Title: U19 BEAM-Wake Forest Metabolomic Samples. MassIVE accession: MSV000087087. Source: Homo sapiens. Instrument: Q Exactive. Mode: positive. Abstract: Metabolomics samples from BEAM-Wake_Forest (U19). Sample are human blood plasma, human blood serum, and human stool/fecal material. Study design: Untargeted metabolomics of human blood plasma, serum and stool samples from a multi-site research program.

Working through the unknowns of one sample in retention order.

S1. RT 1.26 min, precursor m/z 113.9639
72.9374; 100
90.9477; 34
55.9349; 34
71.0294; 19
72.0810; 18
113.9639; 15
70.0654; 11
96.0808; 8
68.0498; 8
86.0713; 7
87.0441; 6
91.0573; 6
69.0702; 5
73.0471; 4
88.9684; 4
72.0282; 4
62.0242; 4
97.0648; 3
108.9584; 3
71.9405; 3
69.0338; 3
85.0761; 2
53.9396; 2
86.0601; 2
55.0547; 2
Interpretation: Probably not a sample metabolite as such: iron adduct ion, FeC2H4NO+.

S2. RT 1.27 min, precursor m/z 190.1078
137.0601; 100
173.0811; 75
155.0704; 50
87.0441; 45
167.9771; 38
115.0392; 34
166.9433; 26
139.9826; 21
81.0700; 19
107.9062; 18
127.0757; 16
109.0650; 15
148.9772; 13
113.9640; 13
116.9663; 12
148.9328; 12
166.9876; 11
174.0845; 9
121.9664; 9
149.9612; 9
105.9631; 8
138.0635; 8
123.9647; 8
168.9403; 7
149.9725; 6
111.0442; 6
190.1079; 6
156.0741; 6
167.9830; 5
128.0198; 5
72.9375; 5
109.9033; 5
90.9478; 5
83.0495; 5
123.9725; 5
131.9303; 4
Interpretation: C8H16NO4+; most likely C8H12O4 as [M+NH4]+. No structure assigned.
Peak formulas, by exact mass: 81.0700 = C6H9+ loss of C2H7NO4 | 83.0495 = C5H7O+ loss of C3H9NO3 | 87.0441 = C4H7O2+ loss of C4H9NO2 | 109.0650 = C7H9O+ loss of CH7NO3 | 111.0442 = C6H7O2+ loss of C2H9NO2 | 115.0392 = C5H7O3+ loss of C3H9NO | 127.0757 = C7H11O2+ loss of CH5NO2 | 137.0601 = C8H9O2+ loss of 2 H2O + NH3 | 155.0704 = C8H11O3+ loss of H2O + NH3 | 173.0811 = C8H13O4+ loss of NH3 | 190.1079 = precursor

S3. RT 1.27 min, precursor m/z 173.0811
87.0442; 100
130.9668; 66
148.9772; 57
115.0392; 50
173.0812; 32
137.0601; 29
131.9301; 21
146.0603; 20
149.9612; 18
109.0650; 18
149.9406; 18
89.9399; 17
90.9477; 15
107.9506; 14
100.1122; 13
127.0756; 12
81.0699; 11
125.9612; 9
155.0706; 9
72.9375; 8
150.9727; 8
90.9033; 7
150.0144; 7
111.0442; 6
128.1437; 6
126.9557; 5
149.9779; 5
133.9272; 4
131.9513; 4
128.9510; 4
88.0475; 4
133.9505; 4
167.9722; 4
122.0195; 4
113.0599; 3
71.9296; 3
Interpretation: Composition C8H13O4+; not identified further. This scan alone may not settle the call.

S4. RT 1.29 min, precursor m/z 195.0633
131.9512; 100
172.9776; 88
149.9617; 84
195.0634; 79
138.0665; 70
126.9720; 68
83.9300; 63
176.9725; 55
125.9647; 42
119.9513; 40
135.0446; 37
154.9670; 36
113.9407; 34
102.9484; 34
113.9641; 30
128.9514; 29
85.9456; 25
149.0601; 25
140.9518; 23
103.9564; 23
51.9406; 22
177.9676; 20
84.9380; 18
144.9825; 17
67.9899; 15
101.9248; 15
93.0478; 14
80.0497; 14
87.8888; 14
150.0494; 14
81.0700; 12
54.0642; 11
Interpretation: Ion formula probably C8H12NaO4+. This ion alone may not settle the call. Some main peaks are unassigned, so the spectrum may be mixed.

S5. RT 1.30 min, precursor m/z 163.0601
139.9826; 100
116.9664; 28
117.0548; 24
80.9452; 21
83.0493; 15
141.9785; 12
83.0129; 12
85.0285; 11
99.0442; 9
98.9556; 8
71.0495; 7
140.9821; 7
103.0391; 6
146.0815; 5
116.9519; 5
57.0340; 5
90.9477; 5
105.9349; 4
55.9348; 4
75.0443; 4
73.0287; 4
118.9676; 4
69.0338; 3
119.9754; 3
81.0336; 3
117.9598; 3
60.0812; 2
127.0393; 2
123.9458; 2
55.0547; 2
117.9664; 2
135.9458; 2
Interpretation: Composition C6H11O5+; not identified further. Some main peaks are unassigned, so the spectrum may be mixed.

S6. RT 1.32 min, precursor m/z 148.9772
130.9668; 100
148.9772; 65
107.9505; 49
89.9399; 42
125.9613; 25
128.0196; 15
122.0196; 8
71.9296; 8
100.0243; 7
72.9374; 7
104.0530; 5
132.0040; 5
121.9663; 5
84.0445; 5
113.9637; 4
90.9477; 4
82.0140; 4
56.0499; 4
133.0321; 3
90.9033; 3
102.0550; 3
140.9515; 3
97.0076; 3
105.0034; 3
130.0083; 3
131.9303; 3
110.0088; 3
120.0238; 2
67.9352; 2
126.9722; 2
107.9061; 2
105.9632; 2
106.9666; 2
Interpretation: Likely inorganic or metal-containing ion.

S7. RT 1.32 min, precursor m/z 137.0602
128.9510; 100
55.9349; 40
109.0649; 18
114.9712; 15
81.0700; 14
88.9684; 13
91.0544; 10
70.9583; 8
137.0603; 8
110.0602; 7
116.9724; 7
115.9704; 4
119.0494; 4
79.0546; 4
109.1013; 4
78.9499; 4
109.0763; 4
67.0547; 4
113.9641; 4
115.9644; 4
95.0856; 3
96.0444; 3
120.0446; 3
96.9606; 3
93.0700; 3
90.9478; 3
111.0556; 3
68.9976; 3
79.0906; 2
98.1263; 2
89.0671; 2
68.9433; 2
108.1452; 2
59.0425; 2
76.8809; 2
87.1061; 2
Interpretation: Composition C8H9O2+; not identified further. Some main peaks are unassigned, so the spectrum may be mixed.

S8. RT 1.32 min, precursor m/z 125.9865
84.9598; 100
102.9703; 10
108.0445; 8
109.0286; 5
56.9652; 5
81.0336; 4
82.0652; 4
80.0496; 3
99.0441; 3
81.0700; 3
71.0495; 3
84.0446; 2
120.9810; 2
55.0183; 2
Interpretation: Probably not a sample metabolite as such: calcium adduct ion, CaC3H4NO2+.

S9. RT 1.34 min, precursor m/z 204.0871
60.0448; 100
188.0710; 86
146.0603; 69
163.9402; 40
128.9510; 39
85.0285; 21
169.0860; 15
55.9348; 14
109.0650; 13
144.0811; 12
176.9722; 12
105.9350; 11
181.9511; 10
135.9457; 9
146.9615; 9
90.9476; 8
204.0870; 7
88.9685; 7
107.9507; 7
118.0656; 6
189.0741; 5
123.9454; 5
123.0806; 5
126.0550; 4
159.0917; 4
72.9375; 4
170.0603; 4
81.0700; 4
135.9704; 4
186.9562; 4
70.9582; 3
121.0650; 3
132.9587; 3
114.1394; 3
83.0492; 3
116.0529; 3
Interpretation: Ion formula probably C8H14NO5+. The call may need more than this one scan. Some main peaks are unassigned, so the spectrum may be mixed.

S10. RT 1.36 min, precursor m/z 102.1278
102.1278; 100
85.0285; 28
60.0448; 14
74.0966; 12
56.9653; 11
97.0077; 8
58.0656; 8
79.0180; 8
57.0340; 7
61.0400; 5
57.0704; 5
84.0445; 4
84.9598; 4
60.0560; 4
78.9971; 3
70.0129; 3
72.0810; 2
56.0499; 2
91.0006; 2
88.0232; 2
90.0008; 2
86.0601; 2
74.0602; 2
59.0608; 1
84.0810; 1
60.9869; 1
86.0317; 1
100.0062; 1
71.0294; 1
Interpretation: C6H16N+; most likely C6H15N as [M+H]+. No structure assigned.

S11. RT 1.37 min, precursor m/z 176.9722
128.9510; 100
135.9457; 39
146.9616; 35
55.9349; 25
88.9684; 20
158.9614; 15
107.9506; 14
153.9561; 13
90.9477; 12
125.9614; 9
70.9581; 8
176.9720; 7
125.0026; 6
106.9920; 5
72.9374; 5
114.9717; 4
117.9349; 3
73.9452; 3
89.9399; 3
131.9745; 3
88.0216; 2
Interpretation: Likely inorganic or metal-containing ion.

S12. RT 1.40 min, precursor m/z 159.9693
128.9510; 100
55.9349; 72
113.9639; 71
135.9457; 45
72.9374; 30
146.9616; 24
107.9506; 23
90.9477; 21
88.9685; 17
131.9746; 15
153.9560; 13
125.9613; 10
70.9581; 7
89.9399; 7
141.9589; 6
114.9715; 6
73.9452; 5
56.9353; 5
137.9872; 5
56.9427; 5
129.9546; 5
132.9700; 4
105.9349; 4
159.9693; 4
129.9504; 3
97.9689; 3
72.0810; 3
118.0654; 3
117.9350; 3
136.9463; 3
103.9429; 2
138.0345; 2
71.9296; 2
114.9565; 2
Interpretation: Likely inorganic or metal-containing ion.

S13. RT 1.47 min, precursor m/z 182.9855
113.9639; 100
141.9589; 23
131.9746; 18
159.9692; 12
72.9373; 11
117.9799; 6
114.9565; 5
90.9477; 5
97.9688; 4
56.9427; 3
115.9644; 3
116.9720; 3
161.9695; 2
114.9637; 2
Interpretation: Likely inorganic or metal-containing ion.

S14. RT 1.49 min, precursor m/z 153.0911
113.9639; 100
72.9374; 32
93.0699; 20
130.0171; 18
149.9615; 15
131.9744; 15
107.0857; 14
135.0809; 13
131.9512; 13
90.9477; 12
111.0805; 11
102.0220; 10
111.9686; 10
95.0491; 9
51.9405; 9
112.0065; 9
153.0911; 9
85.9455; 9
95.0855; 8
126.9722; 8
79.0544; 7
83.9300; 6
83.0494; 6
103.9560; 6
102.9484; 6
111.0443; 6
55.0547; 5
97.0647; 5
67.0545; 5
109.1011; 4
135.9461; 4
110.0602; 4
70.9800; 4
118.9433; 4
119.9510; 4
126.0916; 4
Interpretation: C9H13O2+; most likely C9H12O2 as [M+H]+. No structure assigned. Some main peaks are unassigned, so the spectrum may be mixed.

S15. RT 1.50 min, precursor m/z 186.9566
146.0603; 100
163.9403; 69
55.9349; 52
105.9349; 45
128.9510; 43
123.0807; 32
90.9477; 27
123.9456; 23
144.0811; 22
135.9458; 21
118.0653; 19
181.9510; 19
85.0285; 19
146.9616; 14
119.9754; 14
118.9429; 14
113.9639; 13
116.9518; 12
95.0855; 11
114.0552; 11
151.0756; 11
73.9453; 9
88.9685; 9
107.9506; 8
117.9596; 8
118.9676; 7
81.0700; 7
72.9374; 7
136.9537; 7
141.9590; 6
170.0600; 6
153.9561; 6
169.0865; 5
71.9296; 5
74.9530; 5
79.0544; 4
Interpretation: Likely inorganic or metal-containing ion.
